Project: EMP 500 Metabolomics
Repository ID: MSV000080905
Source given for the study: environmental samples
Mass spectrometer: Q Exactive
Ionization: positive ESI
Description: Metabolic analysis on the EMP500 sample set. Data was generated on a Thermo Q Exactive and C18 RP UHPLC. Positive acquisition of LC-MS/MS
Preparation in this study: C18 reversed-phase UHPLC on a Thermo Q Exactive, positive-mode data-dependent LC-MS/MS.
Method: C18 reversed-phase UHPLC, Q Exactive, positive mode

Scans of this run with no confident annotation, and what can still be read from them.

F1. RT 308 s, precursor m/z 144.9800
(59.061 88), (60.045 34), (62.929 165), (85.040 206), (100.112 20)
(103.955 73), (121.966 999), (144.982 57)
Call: Reads as inorganic or metal-containing ion. A better scan would help confirm this. (p = 0.71)

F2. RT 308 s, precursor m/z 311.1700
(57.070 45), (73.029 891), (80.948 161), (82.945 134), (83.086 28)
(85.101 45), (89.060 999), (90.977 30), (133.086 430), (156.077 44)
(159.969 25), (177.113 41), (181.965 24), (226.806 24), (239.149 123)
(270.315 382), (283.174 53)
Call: [M+H]+ of C13H26O8; a weak lead is O=COCCOCCOCCOCCOCCOCCO or something close to it. (p = 0.52).
Annotated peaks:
  57.070: C4H9+
  73.029: C3H5O2+
  85.101: C6H13+
  89.060: C4H9O2+
  133.086: C6H13O3+
  177.113: C8H17O4+
  239.149: C10H23O6+ (loss of C3H4O2)
  283.174: C12H27O7+ (loss of CO)
Ranked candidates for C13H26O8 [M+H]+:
  O=COCCOCCOCCOCCOCCOCCO, p=0.46
  not listed, p=0.54

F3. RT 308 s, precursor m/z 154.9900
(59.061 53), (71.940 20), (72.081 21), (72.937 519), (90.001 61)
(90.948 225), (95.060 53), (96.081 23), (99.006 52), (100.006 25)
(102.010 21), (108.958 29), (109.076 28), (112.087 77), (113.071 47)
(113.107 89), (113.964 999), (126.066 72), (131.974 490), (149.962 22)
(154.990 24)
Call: Reads as inorganic or metal-containing ion. (p = 0.80)

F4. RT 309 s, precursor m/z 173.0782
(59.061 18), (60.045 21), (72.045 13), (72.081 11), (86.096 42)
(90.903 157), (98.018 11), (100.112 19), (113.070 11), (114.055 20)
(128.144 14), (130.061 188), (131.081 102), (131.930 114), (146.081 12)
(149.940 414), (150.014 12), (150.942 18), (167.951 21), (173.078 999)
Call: No confident formula. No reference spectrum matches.

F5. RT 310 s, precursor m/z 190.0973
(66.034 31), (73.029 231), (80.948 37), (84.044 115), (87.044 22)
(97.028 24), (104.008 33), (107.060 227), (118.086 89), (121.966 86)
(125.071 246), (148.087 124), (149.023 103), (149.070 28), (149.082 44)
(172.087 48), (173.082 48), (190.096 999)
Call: Neutral losses: H2O to 172.087, C2H2O to 148.087. By mass alone: 107.060 C6H7N2+, 84.044 C4H6NO+, 66.034 C4H4N+. No confident formula. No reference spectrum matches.

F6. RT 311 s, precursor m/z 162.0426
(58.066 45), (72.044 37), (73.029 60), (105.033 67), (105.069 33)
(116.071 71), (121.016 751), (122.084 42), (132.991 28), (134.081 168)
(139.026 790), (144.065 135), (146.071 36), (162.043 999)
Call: Likely calcium adduct ion: CaC2H10N4O2+. (p = 0.67)

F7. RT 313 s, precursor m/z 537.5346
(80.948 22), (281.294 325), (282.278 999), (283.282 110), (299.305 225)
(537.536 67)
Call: [M+H]+ of C34H68N2O2; a weak lead is N-[2-(hexadecanoylamino)ethyl]hexadecanamide, CCCCCCCCCCCCCCCC(=O)NCCNC(=O)CCCCCCCCCCCCCCC or something close to it. Likely class: Fatty Acyls. (p = 0.68).
Annotated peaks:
  281.294: C18H37N2+
  282.278: C18H36NO+
  299.305: C18H39N2O+
  537.536: C34H69N2O2+ precursor
Ranked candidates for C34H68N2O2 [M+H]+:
  N-[2-(hexadecanoylamino)ethyl]hexadecanamide, CCCCCCCCCCCCCCCC(=O)NCCNC(=O)CCCCCCCCCCCCCCC, p=0.68
  not listed, p=0.32

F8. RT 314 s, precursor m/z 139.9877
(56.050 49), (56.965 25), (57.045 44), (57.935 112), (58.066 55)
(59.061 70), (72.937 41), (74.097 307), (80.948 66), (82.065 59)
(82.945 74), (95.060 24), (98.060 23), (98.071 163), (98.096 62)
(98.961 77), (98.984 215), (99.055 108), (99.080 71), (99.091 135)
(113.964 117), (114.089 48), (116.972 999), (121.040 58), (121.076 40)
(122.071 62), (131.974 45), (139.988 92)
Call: Reads as inorganic or metal-containing ion. A better scan would help confirm this. (p = 0.78)

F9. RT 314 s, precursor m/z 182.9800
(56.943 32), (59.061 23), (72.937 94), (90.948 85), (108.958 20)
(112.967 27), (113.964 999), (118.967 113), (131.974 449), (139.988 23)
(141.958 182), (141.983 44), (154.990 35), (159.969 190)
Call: Reads as inorganic or metal-containing ion. (p = 0.80)

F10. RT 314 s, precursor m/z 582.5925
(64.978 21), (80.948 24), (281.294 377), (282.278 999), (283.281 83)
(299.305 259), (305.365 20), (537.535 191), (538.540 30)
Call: [M+NH4]+ of C36H72N2O2; a weak lead is N-[2-(hexadecanoylamino)ethyl]octadecanamide, CCCCCCCCCCCCCCCCCC(=O)NCCNC(=O)CCCCCCCCCCCCCCC or something close to it. (p = 0.52).
Annotated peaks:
  281.294: C18H37N2+
  282.278: C18H36NO+
  299.305: C18H39N2O+
  537.535: C34H69N2O2+ (loss of C2H7N)
Ranked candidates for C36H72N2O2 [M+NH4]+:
  N-[2-(hexadecanoylamino)ethyl]octadecanamide, CCCCCCCCCCCCCCCCCC(=O)NCCNC(=O)CCCCCCCCCCCCCCC, p=0.52
  not listed, p=0.48

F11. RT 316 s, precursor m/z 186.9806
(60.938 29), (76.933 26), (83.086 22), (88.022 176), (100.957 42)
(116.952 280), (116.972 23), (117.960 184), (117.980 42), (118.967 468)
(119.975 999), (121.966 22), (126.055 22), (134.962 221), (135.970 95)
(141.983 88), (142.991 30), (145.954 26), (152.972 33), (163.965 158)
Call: Reads as inorganic or metal-containing ion. (p = 0.80)

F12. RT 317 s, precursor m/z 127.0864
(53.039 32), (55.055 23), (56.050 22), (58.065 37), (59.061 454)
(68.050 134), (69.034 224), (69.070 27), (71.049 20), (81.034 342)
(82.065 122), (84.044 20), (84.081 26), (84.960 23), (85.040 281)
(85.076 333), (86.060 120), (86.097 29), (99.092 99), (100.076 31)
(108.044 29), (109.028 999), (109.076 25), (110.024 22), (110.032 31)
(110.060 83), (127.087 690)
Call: Ion C6H11N2O+, likely [M+H]+ of C6H10N2O; structure open. (p = 0.92).
Annotated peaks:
  59.061: C2H7N2+ (loss of C4H4O)
  68.050: C4H6N+ (loss of C2H5NO)
  69.034: C4H5O+ (loss of C2H6N2)
  81.034: C5H5O+ (loss of CH6N2)
  82.065: C5H8N+ (loss of CH3NO)
  85.040: C3H5N2O+ (loss of C3H6)
  85.076: C4H9N2+ (loss of C2H2O)
  86.060: C4H8NO+ (loss of C2H3N)
  99.092: C5H11N2+ (loss of CO)
  110.060: C6H8NO+ (loss of NH3)
  127.087: C6H11N2O+ precursor
Ranked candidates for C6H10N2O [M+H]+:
  2,4-dimethyl-4,5-dihydro-1H-pyrimidin-6-one, CC1=NC(C)CC(=O)N1, p=0.51
  2,5-dimethyl-4,5-dihydro-1H-pyrimidin-6-one, CC1=NCC(C)C(=O)N1, p=0.12
  2-methyl-1,4,5,6-tetrahydro-1,3-diazepin-7-one, CC1=NCCCC(=O)N1, p=0.05
  not listed, p=0.32

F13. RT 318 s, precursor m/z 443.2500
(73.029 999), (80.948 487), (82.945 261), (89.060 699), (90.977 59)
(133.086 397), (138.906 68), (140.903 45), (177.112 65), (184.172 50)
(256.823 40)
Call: Ion C19H39O11+, likely [M+H]+ of C19H38O11; structure open. (p = 0.73).
Annotated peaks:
  73.029: C3H5O2+
  89.060: C4H9O2+
  133.086: C6H13O3+
  177.112: C8H17O4+
Ranked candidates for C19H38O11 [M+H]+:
  O=COCCOCCOCCOCCOCCOCCOCCOCCOCCO (in silico), p=0.17
  O=C(O)CCOCCOCCOCCOCCOCCOCCOCCOCCO, p=0.05
  not listed, p=0.78

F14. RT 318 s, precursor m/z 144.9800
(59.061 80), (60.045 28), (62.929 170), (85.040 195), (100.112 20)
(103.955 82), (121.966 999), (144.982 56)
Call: Reads as inorganic or metal-containing ion. A better scan would help confirm this. (p = 0.71)

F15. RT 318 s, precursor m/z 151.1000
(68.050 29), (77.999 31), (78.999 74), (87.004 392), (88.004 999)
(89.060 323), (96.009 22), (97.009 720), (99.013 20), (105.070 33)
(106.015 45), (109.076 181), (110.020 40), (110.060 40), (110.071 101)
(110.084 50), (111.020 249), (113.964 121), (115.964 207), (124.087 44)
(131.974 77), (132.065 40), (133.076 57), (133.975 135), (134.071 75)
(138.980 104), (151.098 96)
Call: No confident formula. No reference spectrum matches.

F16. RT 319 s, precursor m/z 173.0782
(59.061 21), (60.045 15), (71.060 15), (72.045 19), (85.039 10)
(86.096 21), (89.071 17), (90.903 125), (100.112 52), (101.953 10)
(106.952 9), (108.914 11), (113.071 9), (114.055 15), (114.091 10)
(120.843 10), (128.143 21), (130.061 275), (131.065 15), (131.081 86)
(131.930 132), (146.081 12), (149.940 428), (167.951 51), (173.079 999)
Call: The ion is C6H14NaO4+. This ion alone may not settle the call.

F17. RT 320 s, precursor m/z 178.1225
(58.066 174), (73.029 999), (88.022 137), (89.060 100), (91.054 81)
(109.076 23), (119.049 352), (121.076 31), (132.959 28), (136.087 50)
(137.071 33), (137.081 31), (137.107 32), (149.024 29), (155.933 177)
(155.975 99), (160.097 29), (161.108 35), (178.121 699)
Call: The ion is C11H16NO+.

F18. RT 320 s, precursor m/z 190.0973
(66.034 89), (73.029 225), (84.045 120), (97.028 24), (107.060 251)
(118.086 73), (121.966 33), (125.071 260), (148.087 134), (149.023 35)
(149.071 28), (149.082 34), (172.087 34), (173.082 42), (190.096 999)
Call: Neutral losses: H2O to 172.087, C2H2O to 148.087. By mass alone: 107.060 C6H7N2+, 84.045 C4H6NO+, 66.034 C4H4N+. No confident formula. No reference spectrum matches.

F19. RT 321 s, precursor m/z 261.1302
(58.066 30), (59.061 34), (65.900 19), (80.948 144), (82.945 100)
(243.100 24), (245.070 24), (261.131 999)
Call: The ion is C10H22NaO6+. This ion alone may not settle the call.
